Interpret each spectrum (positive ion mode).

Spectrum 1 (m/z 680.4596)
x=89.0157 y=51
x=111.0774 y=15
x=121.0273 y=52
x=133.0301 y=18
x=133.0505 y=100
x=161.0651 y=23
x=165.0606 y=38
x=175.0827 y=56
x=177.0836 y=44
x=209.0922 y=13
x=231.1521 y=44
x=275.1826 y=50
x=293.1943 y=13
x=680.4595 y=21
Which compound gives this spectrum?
Low-mass fragments fit 133.0505 C6H5N4+. No formula scored well. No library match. Eluted at 182 s.

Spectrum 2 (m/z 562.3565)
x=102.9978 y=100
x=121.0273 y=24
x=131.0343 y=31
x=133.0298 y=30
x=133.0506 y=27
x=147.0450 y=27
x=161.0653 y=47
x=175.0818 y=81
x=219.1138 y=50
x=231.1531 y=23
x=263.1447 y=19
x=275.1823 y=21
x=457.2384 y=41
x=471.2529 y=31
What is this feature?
Low-mass fragments fit 133.0506 C6H5N4+, 131.0343 C5H7O4+. No formula scored well. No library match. Eluted at 183 s.

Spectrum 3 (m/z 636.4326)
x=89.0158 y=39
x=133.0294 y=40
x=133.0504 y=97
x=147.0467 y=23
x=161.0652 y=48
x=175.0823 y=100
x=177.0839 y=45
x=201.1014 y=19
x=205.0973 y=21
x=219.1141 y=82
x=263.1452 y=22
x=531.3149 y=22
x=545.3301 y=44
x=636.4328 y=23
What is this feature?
Low-mass fragments fit 133.0504 C6H5N4+. No formula scored well. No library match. Eluted at 184 s.

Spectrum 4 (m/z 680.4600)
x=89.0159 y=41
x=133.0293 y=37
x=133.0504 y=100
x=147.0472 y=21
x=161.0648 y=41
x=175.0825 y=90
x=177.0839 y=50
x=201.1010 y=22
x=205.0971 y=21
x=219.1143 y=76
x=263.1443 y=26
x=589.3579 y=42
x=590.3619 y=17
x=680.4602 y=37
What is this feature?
Low-mass fragments fit 133.0504 C6H5N4+. No formula scored well. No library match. Eluted at 184 s.

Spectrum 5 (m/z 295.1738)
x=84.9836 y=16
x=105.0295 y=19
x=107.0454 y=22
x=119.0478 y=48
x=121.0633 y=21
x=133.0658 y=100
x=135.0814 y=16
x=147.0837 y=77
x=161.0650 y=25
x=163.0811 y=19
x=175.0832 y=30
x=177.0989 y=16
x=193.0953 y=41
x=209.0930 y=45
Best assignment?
No formula scored well. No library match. Eluted at 198 s.

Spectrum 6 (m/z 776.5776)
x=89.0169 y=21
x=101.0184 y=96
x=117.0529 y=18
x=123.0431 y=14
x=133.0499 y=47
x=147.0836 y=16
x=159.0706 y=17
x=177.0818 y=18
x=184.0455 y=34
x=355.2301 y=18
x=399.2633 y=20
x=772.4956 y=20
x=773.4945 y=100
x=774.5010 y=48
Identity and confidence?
Low-mass fragments fit 133.0499 C5H9O4+. No formula scored well. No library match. Eluted at 215 s.

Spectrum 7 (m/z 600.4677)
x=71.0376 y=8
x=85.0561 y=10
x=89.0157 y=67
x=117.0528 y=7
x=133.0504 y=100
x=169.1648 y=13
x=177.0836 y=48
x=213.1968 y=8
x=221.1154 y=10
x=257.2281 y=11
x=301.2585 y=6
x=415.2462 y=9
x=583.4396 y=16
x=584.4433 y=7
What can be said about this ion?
Losses from the precursor: NH3 to 583.4396. Low-mass fragments fit 133.0504 C6H5N4+. No formula scored well. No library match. Eluted at 221 s.

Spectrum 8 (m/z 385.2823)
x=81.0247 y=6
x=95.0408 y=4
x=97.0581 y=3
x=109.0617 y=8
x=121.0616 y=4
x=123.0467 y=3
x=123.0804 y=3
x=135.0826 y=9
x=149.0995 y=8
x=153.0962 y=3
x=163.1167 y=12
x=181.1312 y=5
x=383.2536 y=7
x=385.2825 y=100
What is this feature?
Low-mass fragments fit 123.0804 C8H11O+. No formula scored well. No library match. Eluted at 226 s.

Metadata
Species: Pseudo-nitzschia multistriata
Mass spectrometer: impact HD
Preparation in this study: Cells dried and extracted with methanol; supernatants extracted by C18 solid phase extraction and eluted with methanol. UPLC Kinetex C18 column, Bruker Maxis Impact Q-TOF, ESI positive mode.
Material: culture supernatant (exometabolome)
Extract: methanol; C18 solid phase extraction
Study: Pseudo-nitzschia multistriata
